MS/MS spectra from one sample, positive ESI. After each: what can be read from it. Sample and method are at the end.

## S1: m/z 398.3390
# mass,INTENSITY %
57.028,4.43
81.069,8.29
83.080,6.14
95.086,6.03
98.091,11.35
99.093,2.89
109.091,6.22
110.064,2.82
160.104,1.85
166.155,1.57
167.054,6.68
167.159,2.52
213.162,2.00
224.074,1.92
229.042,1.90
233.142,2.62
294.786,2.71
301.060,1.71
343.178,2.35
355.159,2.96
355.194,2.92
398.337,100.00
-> Best ion formula, uncertain: C27H44NO+. A better scan would help confirm this. tR 2.0 min.

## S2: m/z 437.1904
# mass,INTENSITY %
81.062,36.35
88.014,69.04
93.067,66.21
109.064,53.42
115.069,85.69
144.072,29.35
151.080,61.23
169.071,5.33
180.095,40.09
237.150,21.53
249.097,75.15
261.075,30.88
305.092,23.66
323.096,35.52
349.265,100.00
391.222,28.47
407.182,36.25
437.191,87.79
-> Best ion formula, uncertain: C24H30NaO6+. Another ion of the same compound would help confirm this. Much of the strong signal is not assigned to this ion. tR 2.1 min.

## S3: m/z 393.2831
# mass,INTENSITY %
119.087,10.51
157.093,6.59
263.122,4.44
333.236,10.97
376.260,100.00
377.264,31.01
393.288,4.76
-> Best ion formula, uncertain: C21H37N4O3+. (p = 0.60). tR 2.1 min.
Structure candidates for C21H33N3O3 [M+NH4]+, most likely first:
  CC(C)(C)C(=O)Nc1cc(NC(=O)C(C)(C)C)cc(NC(=O)C(C)(C)C)c1 (46%)
  something else (54%)
Peak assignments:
  m/z 393.288 precursor
  m/z 376.260 C21H34N3O3+ loss of NH3
  m/z 119.087 C9H11+

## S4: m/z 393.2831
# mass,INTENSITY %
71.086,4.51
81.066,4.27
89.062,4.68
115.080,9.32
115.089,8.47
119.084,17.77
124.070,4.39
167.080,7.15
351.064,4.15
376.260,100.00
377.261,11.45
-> [M+NH4]+ of C21H33N3O3; best candidate, uncertain: CC(C)(C)C(=O)Nc1cc(NC(=O)C(C)(C)C)cc(NC(=O)C(C)(C)C)c1. A better scan would help confirm this. (p = 0.66). tR 2.1 min.
Structure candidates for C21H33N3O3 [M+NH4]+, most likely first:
  CC(C)(C)C(=O)Nc1cc(NC(=O)C(C)(C)C)cc(NC(=O)C(C)(C)C)c1 (66%)
  CC(C)(C)C(=O)Nc1cccc(NC(=O)C(C)(C)C)c1NC(=O)C(C)(C)C (3%)
  something else (31%)
Peak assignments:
  m/z 376.260 C21H34N3O3+ loss of NH3
  m/z 167.080 C8H11N2O2+
  m/z 119.084 C9H11+
  m/z 71.086 C5H11+

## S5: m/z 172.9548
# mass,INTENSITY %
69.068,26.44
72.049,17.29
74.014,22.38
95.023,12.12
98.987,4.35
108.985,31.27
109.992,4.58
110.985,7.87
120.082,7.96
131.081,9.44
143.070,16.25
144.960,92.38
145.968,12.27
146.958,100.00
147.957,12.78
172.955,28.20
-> Reads as inorganic or metal-containing ion. (p = 0.80). tR 2.2 min.

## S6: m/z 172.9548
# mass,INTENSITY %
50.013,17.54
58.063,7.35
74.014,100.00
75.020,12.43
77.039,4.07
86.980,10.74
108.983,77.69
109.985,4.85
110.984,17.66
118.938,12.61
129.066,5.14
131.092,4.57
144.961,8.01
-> Reads as inorganic or metal-containing ion. A better scan would help confirm this. (p = 0.78). tR 2.2 min.

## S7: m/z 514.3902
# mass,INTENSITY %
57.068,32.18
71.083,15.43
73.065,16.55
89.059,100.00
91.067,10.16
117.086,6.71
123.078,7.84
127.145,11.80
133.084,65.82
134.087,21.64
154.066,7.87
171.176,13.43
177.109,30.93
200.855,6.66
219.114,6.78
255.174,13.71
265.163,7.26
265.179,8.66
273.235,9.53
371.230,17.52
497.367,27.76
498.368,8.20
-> [M+NH4]+ of C25H52O9; best candidate, uncertain: CCCCCCCCCOCCOCCOCCOCCOCCOCCOCCOCCO. (p = 0.68). tR 2.2 min.
Structure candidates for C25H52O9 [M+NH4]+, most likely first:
  CCCCCCCCCOCCOCCOCCOCCOCCOCCOCCOCCO (68%)
  something else (32%)
Peak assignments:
  m/z 497.367 C25H53O9+ loss of NH3
  m/z 371.230 C16H35O9+
  m/z 265.179 C16H25O3+
  m/z 265.163 C12H25O6+
  m/z 255.174 C18H23O+
  m/z 154.066 C11H8N+
  m/z 133.084 C6H13O3+
  m/z 89.059 C4H9O2+
  m/z 73.065 C4H9O+
  m/z 57.068 C4H9+

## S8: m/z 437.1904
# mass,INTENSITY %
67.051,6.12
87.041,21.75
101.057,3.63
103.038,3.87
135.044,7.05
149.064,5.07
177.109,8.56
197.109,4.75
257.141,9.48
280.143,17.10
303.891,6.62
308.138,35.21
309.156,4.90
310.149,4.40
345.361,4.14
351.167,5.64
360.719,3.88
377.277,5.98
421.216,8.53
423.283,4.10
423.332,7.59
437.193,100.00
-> Best ion formula, uncertain: C24H30NaO6+. Another ion of the same compound would help confirm this. tR 2.2 min.

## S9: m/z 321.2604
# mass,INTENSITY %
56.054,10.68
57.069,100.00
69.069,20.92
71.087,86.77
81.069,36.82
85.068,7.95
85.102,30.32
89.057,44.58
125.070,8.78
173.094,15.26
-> Likely formula C17H36O5 ([M+H]+, ion C17H37O5+). Class: Organooxygen compounds. A better scan would help confirm this. (p = 0.86). tR 2.3 min.
Structure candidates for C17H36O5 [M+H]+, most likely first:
  2-[2-[2-(2-nonoxyethoxy)ethoxy]ethoxy]ethanol, CCCCCCCCCOCCOCCOCCOCCO (30%)
  2-[2-[2-[2-(3-methyloctoxy)ethoxy]ethoxy]ethoxy]ethanol, CCCCCC(C)CCOCCOCCOCCOCCO (3%)
  something else (67%)
Peak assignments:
  m/z 85.102 C6H13+
  m/z 81.069 C6H9+
  m/z 71.087 C5H11+
  m/z 69.069 C5H9+
  m/z 57.069 C4H9+

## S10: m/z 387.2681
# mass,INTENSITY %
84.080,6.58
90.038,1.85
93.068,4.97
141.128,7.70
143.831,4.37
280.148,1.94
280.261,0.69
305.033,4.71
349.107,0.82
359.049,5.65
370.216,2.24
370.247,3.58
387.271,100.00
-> Small ions: 141.128 C9H17O+, 84.080 C5H10N+. Possible markers: 84.080 (lysine or pipecolate immonium). Formula: undetermined. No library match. tR 2.3 min.

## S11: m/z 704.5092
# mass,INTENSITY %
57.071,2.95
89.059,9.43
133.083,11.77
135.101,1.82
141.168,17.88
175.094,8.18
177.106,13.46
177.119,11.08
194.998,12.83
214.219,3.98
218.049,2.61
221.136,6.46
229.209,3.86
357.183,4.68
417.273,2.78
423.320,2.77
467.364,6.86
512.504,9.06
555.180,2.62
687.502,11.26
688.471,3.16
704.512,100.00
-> Best ion formula, uncertain: C34H74NO13+. A better scan would help confirm this. tR 2.3 min.

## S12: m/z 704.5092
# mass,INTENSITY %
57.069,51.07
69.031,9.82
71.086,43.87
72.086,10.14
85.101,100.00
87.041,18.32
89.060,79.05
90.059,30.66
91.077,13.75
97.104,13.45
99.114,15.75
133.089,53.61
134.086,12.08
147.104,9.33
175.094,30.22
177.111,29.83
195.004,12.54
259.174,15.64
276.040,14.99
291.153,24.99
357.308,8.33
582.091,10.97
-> Best ion formula, uncertain: C34H74NO13+. (p = 0.66). tR 2.3 min.
Peak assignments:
  m/z 177.111 C8H17O4+
  m/z 175.094 C8H15O4+
  m/z 89.060 C4H9O2+
  m/z 85.101 C6H13+
  m/z 71.086 C5H11+
  m/z 57.069 C4H9+

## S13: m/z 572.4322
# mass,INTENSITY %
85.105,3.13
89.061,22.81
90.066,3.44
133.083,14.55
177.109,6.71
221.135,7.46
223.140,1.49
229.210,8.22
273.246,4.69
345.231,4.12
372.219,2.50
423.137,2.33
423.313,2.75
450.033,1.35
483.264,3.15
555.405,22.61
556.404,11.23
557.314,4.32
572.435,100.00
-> Composition C28H62NO10+; not identified further. A better scan would help confirm this. (p = 0.92). tR 2.3 min.
Peak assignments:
  m/z 572.435 precursor
  m/z 556.404 C27H58NO10+ loss of CH4
  m/z 555.405 C28H59O10+ loss of NH3
  m/z 372.219 C15H34NO9+
  m/z 89.061 C4H9O2+

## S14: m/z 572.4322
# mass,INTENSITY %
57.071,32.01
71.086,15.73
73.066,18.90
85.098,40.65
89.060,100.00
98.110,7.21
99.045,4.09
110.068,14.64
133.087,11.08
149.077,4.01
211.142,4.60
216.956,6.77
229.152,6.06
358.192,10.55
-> Likely formula C28H58O10 ([M+NH4]+, ion C28H62NO10+). A better scan would help confirm this. (p = 0.78). tR 2.3 min.
Structure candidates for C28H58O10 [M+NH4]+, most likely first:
  CCCCCCCCCCOCCOCCOCCOCCOCCOCCOCCOCCOCCO (39%)
  CC(C)CCCCCCCOCCOCCOCCOCCOCCOCCOCCOCCOCCO (3%)
  something else (58%)
Peak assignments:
  m/z 99.045 C5H7O2+
  m/z 89.060 C4H9O2+
  m/z 73.066 C4H9O+
  m/z 71.086 C5H11+

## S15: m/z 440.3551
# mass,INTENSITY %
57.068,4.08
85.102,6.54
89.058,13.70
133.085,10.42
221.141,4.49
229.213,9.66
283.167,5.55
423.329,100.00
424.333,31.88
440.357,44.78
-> [M+NH4]+ of C22H46O7; a weak lead is CCCCCCCCCCOCCOCCOCCOCCOCCOCCO or something close to it. Class: Organooxygen compounds. (p = 0.58). tR 2.4 min.
Structure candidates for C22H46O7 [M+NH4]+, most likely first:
  CCCCCCCCCCOCCOCCOCCOCCOCCOCCO (58%)
  CC(C)CCCCCCCOCCOCCOCCOCCOCCOCCO (5%)
  CCCCCC(CCC)COCCOCCOCCOCCOCCOCCO (3%)
  something else (34%)
Peak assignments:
  m/z 440.357 precursor
  m/z 423.329 C22H47O7+ loss of NH3
  m/z 133.085 C6H13O3+
  m/z 89.058 C4H9O2+
  m/z 85.102 C6H13+

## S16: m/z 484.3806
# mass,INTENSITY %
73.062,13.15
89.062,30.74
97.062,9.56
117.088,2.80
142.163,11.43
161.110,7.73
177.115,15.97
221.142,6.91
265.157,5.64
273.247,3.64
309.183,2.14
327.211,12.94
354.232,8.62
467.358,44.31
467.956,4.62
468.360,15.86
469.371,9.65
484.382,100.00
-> Best ion formula, uncertain: C24H54NO8+. A better scan would help confirm this. tR 2.4 min.

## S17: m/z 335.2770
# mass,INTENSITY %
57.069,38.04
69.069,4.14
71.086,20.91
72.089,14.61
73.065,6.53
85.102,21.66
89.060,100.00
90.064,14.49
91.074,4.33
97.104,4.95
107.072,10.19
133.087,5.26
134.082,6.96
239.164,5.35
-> [M+H]+ of C18H38O5; a weak lead is 2-[2-[2-(2-decoxyethoxy)ethoxy]ethoxy]ethanol, CCCCCCCCCCOCCOCCOCCOCCO or something close to it. Class: Organooxygen compounds. (p = 0.66). tR 2.4 min.
Structure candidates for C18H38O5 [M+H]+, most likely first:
  2-[2-[2-(2-decoxyethoxy)ethoxy]ethoxy]ethanol, CCCCCCCCCCOCCOCCOCCOCCO (66%)
  something else (34%)
Peak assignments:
  m/z 91.074 C4H11O2+
  m/z 85.102 C6H13+
  m/z 73.065 C4H9O+
  m/z 71.086 C5H11+
  m/z 69.069 C5H9+
  m/z 57.069 C4H9+

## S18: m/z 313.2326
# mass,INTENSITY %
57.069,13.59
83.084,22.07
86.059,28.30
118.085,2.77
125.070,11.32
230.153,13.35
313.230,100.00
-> Small ions: 86.059 C4H8NO+, 57.069 C4H9+. Formula: undetermined. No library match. tR 2.4 min.

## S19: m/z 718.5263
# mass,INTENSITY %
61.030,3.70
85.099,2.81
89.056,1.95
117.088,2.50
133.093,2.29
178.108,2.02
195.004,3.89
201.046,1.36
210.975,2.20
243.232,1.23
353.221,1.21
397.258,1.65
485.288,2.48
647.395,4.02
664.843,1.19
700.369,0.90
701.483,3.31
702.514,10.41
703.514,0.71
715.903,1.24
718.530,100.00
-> Best ion formula, uncertain: C35H76NO13+. A better scan would help confirm this. tR 2.4 min.

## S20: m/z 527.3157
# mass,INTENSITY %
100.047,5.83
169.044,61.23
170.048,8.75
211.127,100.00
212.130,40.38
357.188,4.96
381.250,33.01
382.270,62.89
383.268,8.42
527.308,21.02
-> Composition C26H48NaO9+; not identified further. A better scan would help confirm this. Much of the strong signal is not assigned to this ion. tR 2.4 min.

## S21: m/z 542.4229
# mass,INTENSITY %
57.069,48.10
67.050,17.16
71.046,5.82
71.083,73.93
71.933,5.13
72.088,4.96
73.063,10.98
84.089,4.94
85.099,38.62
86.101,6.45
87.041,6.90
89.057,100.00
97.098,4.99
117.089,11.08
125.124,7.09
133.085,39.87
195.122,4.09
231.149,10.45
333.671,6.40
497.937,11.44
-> Composition C27H60NO9+; not identified further. A better scan would help confirm this. Much of the strong signal is not assigned to this ion. tR 2.5 min.

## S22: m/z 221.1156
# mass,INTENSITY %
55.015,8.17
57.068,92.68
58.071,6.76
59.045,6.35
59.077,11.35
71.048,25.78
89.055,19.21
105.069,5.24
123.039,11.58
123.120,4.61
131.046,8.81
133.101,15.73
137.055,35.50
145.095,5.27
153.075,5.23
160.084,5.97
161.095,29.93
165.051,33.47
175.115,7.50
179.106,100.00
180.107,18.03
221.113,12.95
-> Likely formula C13H16O3 ([M+H]+, ion C13H17O3+). Much of the strong signal is not assigned to this ion. tR 2.5 min.

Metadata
Sample origin: Antarctic bacteria
MS platform: Agilent QTOF
Study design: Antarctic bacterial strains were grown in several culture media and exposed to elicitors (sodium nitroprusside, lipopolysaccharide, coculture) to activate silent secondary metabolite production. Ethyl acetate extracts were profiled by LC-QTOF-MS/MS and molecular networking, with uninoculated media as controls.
Treatment: untreated control
Medium: M1
Dataset: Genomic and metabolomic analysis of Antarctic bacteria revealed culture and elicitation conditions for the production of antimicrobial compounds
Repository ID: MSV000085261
